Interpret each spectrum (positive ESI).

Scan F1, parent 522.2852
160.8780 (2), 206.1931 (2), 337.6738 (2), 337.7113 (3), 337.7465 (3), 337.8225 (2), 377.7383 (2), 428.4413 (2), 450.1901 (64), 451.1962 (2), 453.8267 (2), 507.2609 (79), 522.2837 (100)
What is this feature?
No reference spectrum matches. Ranked ion formulas (unconfirmed): C31H40NO6+ (50% of fragment height). RT = 390 s

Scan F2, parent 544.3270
75.0642 (3), 84.0812 (60, C5H10N+), 130.0862 (45, C6H12NO2+), 135.0806 (8, C9H11O+), 221.2158 (4), 265.1812 (5), 290.8914 (4), 335.9062 (4), 544.3256 (100, C31H46NO7+ (precursor))
Which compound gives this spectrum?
Best ion formula, uncertain: C31H46NO7+. Confidence 0.67. RT = 387 s

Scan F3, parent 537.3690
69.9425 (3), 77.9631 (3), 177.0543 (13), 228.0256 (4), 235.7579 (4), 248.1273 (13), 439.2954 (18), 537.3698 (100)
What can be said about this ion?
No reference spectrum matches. Ranked ion formulas (unconfirmed): C33H49N2O4+ (61% of fragment height). RT = 388 s

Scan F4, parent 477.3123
76.0404 (1), 77.0465 (1), 125.0955 (2), 145.0282 (2), 157.8181 (1), 177.0543 (27), 178.0572 (2), 191.9960 (1), 230.1900 (18, C16H24N+), 248.1277 (50, C14H18NO3+), 265.1542 (3, C14H21N2O3+), 337.7235 (5), 337.7622 (2), 337.7854 (2), 337.8715 (1), 352.7582 (2), 367.2262 (3, C24H31O3+ (loss of C6H10N2)), 385.2381 (5), 385.7398 (1), 459.2716 (3), 477.3108 (100, C30H41N2O3+ (precursor))
What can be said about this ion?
Best ion formula, uncertain: C30H41N2O3+. Confidence 0.73. RT = 384 s

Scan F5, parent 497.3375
60.0179 (3), 140.9269 (3), 177.0542 (27), 206.1712 (3), 248.1275 (28, C14H18NO3+), 250.2157 (6, C16H28NO+), 283.8221 (4), 373.2472 (8, C22H33N2O3+ (loss of C8H12O)), 425.2770 (4), 497.3366 (100, C30H45N2O4+ (precursor))
Which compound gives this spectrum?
Best ion formula, uncertain: C30H45N2O4+. Confidence 0.84. RT = 389 s

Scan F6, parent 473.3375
61.0498 (3), 75.0773 (3), 113.0577 (4), 135.1166 (20, C10H15+), 136.8699 (4), 177.0543 (36), 223.2164 (4), 245.8620 (3), 248.1278 (11, C14H18NO3+), 265.1541 (28, C14H21N2O3+), 279.7180 (4), 281.7923 (3), 399.2633 (100, C24H35N2O3+ (loss of C4H10O))
Identity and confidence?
Best ion formula, uncertain: C28H45N2O4+. Confidence 0.57. RT = 387 s

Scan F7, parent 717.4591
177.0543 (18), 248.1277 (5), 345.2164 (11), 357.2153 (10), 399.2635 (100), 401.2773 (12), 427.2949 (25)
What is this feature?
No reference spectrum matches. Ranked ion formulas (unconfirmed): C40H66N2O7P+ (84% of fragment height). RT = 389 s

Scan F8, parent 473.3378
89.1079 (3), 135.1166 (21, C10H15+), 152.1440 (3), 177.0544 (49), 206.1896 (3), 248.1278 (10, C14H18NO3+), 263.0977 (2), 265.1539 (26, C14H21N2O3+), 337.7174 (4), 337.7618 (7), 370.9374 (2), 398.2763 (2), 399.2634 (100, C24H35N2O3+ (loss of C4H10O))
What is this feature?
Best ion formula, uncertain: C28H45N2O4+. Confidence 0.57. RT = 386 s

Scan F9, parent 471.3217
54.9105 (4), 109.0651 (4, C7H9O+), 145.0277 (6, C9H5O2+), 151.1117 (18, C10H15O+), 177.0541 (51), 195.1748 (5, C13H23O+), 207.1736 (30, C14H23O+), 210.1134 (4), 239.2114 (27, C14H27N2O+), 265.1549 (10, C14H21N2O3+), 337.6919 (9), 337.7279 (14), 337.7811 (6), 337.8497 (5), 367.2781 (5), 400.9666 (5), 415.2561 (8), 471.3211 (100, C28H43N2O4+ (precursor))
Which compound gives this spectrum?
Best ion formula, uncertain: C28H43N2O4+. Confidence 0.80. RT = 390 s

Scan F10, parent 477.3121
97.1016 (3, C7H13+), 107.9708 (3), 119.9628 (3), 125.0958 (3, C8H13O+), 177.0544 (31), 230.1903 (16, C16H24N+), 248.1277 (48, C14H18NO3+), 337.7190 (6), 337.7552 (5), 337.8045 (3), 355.2843 (3), 367.2274 (9, C24H31O3+ (loss of C6H10N2)), 385.2370 (11), 444.3890 (3), 459.2737 (6), 477.3108 (100, C30H41N2O3+ (precursor))
What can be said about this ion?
Best ion formula, uncertain: C30H41N2O3+. Confidence 0.73. RT = 385 s

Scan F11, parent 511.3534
138.8594 (2), 177.0548 (12), 248.1279 (18, C14H18NO3+), 264.2315 (7, C17H30NO+), 282.8011 (2), 383.2307 (3), 511.3523 (100, C31H47N2O4+ (precursor))
Which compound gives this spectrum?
Best ion formula, uncertain: C31H47N2O4+. Confidence 0.57. RT = 390 s

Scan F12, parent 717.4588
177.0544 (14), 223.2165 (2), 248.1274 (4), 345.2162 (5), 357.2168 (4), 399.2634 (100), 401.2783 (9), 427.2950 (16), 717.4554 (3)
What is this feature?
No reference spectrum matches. Ranked ion formulas (unconfirmed): C40H66N2O7P+ (100% of fragment height). RT = 390 s

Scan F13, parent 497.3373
85.0829 (1), 99.0558 (1), 143.0536 (1), 145.0281 (1), 177.0543 (18), 179.1048 (1), 183.8041 (1), 230.7851 (1), 248.1278 (33, C14H18NO3+), 250.1926 (1), 250.2160 (7, C16H28NO+), 337.7010 (3), 337.7394 (3), 337.8015 (2), 423.2671 (2), 497.3366 (100, C30H45N2O4+ (precursor))
Best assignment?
Best ion formula, uncertain: C30H45N2O4+. Confidence 0.84. RT = 387 s

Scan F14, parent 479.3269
56.9275 (1), 87.0247 (1), 104.9878 (1), 177.0543 (20), 232.2058 (12, C16H26N+), 248.1017 (2), 248.1275 (37, C14H18NO3+), 252.2510 (1), 339.7172 (1), 373.4313 (1), 436.2690 (2), 479.3258 (100, C30H43N2O3+ (precursor))
What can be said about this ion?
Best ion formula, uncertain: C30H43N2O3+. Another ion of the same compound would help confirm this. Confidence 0.77. RT = 390 s

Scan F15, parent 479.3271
63.8867 (1), 90.0773 (1), 177.0543 (23), 215.1792 (2), 216.2222 (1), 232.2056 (15, C16H26N+), 248.1276 (43, C14H18NO3+), 337.6631 (3), 337.7013 (3), 435.2660 (1), 479.3260 (100, C30H43N2O3+ (precursor))
Identity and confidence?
Best ion formula, uncertain: C30H43N2O3+. Another ion of the same compound would help confirm this. Confidence 0.75. RT = 385 s

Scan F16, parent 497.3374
78.0074 (1), 176.1414 (1), 177.0543 (21), 248.1276 (35, C14H18NO3+), 250.2163 (9, C16H28NO+), 350.7726 (2), 497.3366 (100, C30H45N2O4+ (precursor))
What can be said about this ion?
Best ion formula, uncertain: C30H45N2O4+. Confidence 0.84. RT = 388 s

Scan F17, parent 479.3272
96.9813 (2), 177.0544 (24), 232.2050 (14, C16H26N+), 248.1280 (35, C14H18NO3+), 315.3316 (3), 380.7206 (3), 408.4720 (3), 435.2623 (3, C27H35N2O3+ (loss of C3H8)), 479.3260 (100, C30H43N2O3+ (precursor))
Annotation?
Best ion formula, uncertain: C30H43N2O3+. Another ion of the same compound would help confirm this. Confidence 0.64. RT = 386 s

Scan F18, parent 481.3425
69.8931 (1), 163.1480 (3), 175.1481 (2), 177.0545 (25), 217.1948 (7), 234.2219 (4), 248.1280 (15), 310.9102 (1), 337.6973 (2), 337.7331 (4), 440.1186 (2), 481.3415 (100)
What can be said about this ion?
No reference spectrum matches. Ranked ion formulas (unconfirmed): C30H45N2O3+ (71% of fragment height). The first would be C30H44N2O3 as [M+H]+. Assuming C30H45N2O3+: main product ions: 248.1280 C14H18NO3+, 234.2219 C16H28N+, 217.1948 C16H25+, 175.1481 C13H19+, 163.1480 C12H19+. RT = 385 s

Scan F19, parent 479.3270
91.8769 (2), 177.0543 (24), 232.2056 (9, C16H26N+), 248.1275 (30, C14H18NO3+), 342.1068 (2), 383.0883 (2), 479.3258 (100, C30H43N2O3+ (precursor))
What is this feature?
Best ion formula, uncertain: C30H43N2O3+. Another ion of the same compound would help confirm this. Confidence 0.77. RT = 389 s

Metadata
Sample origin: Nandina domestica
MS platform: Orbitrap Fusion
Material: stem
Setting: botanical garden, adult live plants
Data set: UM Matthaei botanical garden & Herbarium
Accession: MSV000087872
